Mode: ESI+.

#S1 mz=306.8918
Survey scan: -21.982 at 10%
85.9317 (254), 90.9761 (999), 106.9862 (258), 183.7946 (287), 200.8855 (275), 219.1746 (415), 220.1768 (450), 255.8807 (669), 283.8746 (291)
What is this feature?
Likely inorganic or metal-containing ion. This scan alone may not settle the call. RT = 550 s Collision energy 35.

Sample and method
Sample origin: Homo sapiens
Mass spectrometer: Obitrap ID-X Tribrid
Run details: decomposition stage: Skeletonised; clinical group: deceased body donor; material: tibial bone; time: 790 days post-mortem; method: HILIC, positive ESI, metabolomics
Dataset: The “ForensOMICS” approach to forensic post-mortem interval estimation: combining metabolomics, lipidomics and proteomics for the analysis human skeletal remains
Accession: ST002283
